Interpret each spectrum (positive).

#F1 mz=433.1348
{127.040 ... 999 [C6H7O3+] / 128.043 ... 60 / 137.025 ... 121 [C7H5O3+] / 147.045 ... 49 [C9H7O2+] / 151.041 ... 205 / 177.058 ... 46 / 194.082 ... 385 / 195.087 ... 54 / 207.136 ... 47 / 208.097 ... 200 / 222.112 ... 42}
Annotation: [M+H]+ of C18H24O12; a weak lead is Licoagroside B, Cc1occc(=O)c1OC1OC(COC(=O)CC(C)(O)CC(=O)O)C(O)C(O)C1O or something close to it. Confidence 0.66. Retention 2.8 min.
Possible structures for C18H24O12 [M+H]+ (probability): Licoagroside B, Cc1occc(=O)c1OC1OC(COC(=O)CC(C)(O)CC(=O)O)C(O)C(O)C1O, p=0.20; other, p=0.80

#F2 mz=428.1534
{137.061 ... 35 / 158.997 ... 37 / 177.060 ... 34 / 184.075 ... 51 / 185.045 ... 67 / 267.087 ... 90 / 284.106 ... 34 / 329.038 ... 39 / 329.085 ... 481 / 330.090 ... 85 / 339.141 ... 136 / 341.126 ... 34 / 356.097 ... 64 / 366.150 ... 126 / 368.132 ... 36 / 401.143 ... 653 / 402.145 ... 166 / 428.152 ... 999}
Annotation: Losses from the precursor: HCN to 401.143. Fragments with one fitting formula: 137.061 C8H9O2+. Retention 3.0 min.

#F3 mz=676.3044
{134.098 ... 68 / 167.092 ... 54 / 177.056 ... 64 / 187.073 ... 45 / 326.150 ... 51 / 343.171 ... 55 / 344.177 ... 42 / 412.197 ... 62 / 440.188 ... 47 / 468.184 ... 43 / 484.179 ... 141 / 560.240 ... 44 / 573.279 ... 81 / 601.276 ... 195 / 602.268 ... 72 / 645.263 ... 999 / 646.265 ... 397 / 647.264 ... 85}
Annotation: Losses from the precursor: CH5N to 645.263, C2H5NO2 to 601.276. Retention 3.0 min.

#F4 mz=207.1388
{79.054 ... 89 [C6H7+] / 91.056 ... 207 [C7H7+] / 93.072 ... 280 / 95.087 ... 999 [C7H11+] / 105.071 ... 392 [C8H9+] / 107.087 ... 134 / 109.066 ... 113 [C7H9O+] / 119.087 ... 335 [C9H11+] / 120.083 ... 221 / 121.066 ... 91 [C8H9O+] / 121.101 ... 114 [C9H13+] / 123.082 ... 280 [C8H11O+] / 133.103 ... 72 / 147.045 ... 73 / 147.116 ... 108 / 149.097 ... 238 [C10H13O+] / 159.080 ... 75 / 174.102 ... 80}
Annotation: C13H19O2+; most likely C13H18O2 as [M+H]+. No structure assigned. Confidence 0.80. Retention 3.1 min.
Possible structures for C13H18O2 [M+H]+ (probability): 4-Oxo-b-ionone, CC(=O)C=CC1=C(C)C(=O)CCC1(C)C, p=0.06; 3,5,5-trimethyl-4-[(E)-3-oxobut-1-enyl]cyclohex-3-en-1-one, CC(=O)C=CC1=C(C)CC(=O)CC1(C)C, p=0.04; other, p=0.90

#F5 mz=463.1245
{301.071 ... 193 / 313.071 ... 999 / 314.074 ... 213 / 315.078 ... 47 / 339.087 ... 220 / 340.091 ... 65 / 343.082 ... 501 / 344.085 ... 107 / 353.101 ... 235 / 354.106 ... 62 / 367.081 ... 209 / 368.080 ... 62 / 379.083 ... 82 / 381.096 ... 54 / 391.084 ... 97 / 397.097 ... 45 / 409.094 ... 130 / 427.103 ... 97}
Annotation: Composition C22H23O11+; not identified further. A better scan would help confirm this. Retention 3.2 min.

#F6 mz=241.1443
{81.072 ... 89 / 91.056 ... 149 / 93.069 ... 224 / 98.976 ... 207 / 107.087 ... 347 [C8H11+] / 109.066 ... 107 [C7H9O+] / 109.103 ... 101 [C8H13+] / 111.080 ... 119 [C7H11O+] / 117.072 ... 110 / 119.088 ... 263 / 121.066 ... 94 [C8H9O+] / 133.102 ... 120 [C10H13+] / 135.117 ... 320 [C10H15+] / 137.098 ... 999 [C9H13O+] / 138.098 ... 119 / 159.116 ... 237 / 177.129 ... 392 [C12H17O+] / 195.137 ... 84}
Annotation: Tentative composition C13H21O4+. This spectrum alone may not be enough to confirm it. Confidence 0.66. Retention 3.3 min.

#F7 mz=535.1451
{131.050 ... 115 [C9H7O+] / 137.061 ... 239 [C8H9O2+] / 161.060 ... 62 [C10H9O2+] / 163.076 ... 280 [C10H11O2+] / 167.071 ... 78 [C9H11O3+] / 175.074 ... 62 / 177.055 ... 58 [C10H9O3+] / 217.085 ... 43 / 313.071 ... 999 [C17H13O6+] / 314.076 ... 131 / 349.073 ... 59 / 355.083 ... 399 [C19H15O7+] / 356.086 ... 147 / 379.081 ... 69 / 391.079 ... 42 / 409.100 ... 58 [C15H21O13+] / 433.095 ... 48 [C24H17O8+] / 499.122 ... 41}
Annotation: C25H27O13+; most likely C25H26O13 as [M+H]+. No structure assigned. Confidence 0.87. Retention 3.4 min.

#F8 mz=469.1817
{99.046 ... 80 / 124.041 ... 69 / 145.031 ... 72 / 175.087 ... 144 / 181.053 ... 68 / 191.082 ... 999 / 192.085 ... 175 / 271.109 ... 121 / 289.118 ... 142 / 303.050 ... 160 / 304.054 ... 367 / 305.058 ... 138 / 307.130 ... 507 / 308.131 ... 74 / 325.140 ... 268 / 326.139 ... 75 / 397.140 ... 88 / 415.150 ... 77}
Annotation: Losses from the precursor: C6H10O5 to 307.130, C6H12O6 to 289.118. Retention 3.4 min.

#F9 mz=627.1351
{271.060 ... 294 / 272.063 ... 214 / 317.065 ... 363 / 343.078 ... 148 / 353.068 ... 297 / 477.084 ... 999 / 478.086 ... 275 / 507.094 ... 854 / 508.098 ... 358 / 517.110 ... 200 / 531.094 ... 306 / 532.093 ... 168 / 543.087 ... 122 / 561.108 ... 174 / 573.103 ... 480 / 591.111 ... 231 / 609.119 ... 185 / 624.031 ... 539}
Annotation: Losses from the precursor: 3 H2O to 573.103. Retention 3.4 min.

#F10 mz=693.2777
{177.054 ... 58 / 204.065 ... 206 / 205.069 ... 55 / 259.108 ... 90 / 301.120 ... 568 [C16H17N2O4+] / 302.122 ... 140 / 319.129 ... 999 [C16H19N2O5+] / 320.132 ... 181 / 325.115 ... 40 / 331.082 ... 283 / 332.085 ... 197 / 337.138 ... 227 [C11H21N4O8+] / 528.157 ... 42}
Annotation: C35H41N4O11+; most likely C35H40N4O11 as [M+H]+. No structure assigned. Confidence 0.78. Retention 3.7 min.
Possible structures for C35H40N4O11 [M+H]+ (probability): COC(=O)C1C(=O)c2c([nH]c(Cc3[nH]c(C=O)c(C)c3CCO)c2C)C1c1[nH]c(C=C2NC(=O)C(C(O)C(O)O)=C2C)c(C)c1CCC(=O)O (in silico), p=0.05; COC(=O)C1C(=O)c2c([nH]c(Cc3[nH]c(C=O)c(C)c3CCO)c2C)C1c1[nH]c(C=C2NC(=O)C(C(O)CO)=C2CO)c(C)c1CCC(=O)O (in silico), p=0.05; other, p=0.90

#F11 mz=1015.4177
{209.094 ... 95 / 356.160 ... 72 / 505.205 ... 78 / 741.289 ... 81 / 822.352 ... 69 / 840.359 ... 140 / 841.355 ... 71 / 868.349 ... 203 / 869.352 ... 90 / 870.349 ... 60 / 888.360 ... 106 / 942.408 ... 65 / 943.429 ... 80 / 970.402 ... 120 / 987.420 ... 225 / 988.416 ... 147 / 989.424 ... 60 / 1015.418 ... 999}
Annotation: Losses from the precursor: CH3NO to 970.402. Retention 4.0 min.

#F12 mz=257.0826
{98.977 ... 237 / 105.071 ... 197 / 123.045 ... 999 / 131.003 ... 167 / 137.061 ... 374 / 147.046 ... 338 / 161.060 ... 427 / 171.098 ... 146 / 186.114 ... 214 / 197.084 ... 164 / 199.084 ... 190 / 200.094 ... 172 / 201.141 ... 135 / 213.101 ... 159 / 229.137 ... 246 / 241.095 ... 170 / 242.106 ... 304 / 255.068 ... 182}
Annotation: Fragments with one fitting formula: 137.061 C8H9O2+, 123.045 C7H7O2+, 105.071 C8H9+. Retention 4.1 min.

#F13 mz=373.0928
{137.059 ... 47 / 179.034 ... 120 [C9H7O4+] / 191.033 ... 48 / 298.049 ... 44 / 301.069 ... 41 / 313.071 ... 999 [C17H13O6+] / 314.075 ... 206 / 355.082 ... 91 [C19H15O7+]}
Annotation: C19H17O8+; most likely C19H16O8 as [M+H]+. No structure assigned. Confidence 0.82. Retention 4.2 min.

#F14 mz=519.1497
{123.045 ... 100 [C7H7O2+] / 137.061 ... 999 [C8H9O2+] / 138.064 ... 104 / 161.061 ... 130 [C10H9O2+] / 271.097 ... 370 [C16H15O4+] / 272.101 ... 62}
Annotation: [M+H]+ of C25H26O12; a weak lead is 6'-Malonyl-3-Glu Medicarpin (NMR), COc1ccc2c(c1)OC1c3ccc(OC4OC(COC(=O)CC(=O)O)C(O)C(O)C4O)cc3OCC21 or something close to it. Likely class: Isoflavonoids. Confidence 0.59. Retention 4.4 min.
Possible structures for C25H26O12 [M+H]+ (probability): 6'-Malonyl-3-Glu Medicarpin (NMR), COc1ccc2c(c1)OC1c3ccc(OC4OC(COC(=O)CC(=O)O)C(O)C(O)C4O)cc3OCC21, p=0.59; COc1ccc2c(c1)OCC1c3ccc(OC4OC(COC(=O)CC(=O)O)C(O)C(O)C4O)cc3OC21 (in silico), p=0.06; other, p=0.35

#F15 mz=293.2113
{91.055 ... 174 [C7H7+] / 93.071 ... 59 [C7H9+] / 107.087 ... 70 [C8H11+] / 118.065 ... 101 / 119.050 ... 340 [C8H7O+] / 119.087 ... 71 [C9H11+] / 121.102 ... 73 [C9H13+] / 123.043 ... 59 / 133.102 ... 57 [C10H13+] / 146.061 ... 96 / 147.045 ... 999 [C9H7O2+] / 151.039 ... 58 [C8H7O3+] / 158.061 ... 66 / 159.068 ... 120 / 223.076 ... 93 / 251.071 ... 68 / 268.097 ... 74 / 274.220 ... 73}
Annotation: Tentative composition C18H29O3+. Confidence 0.83. Retention 4.4 min.

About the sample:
Organism or sample type: Ceratotherium simum simum
MS platform: maXis
Study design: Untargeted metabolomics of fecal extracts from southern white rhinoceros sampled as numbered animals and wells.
Extract: methanol
Method: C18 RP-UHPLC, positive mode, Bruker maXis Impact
Material: feces
Dataset: SD Zoo - TheWilds - Maxis
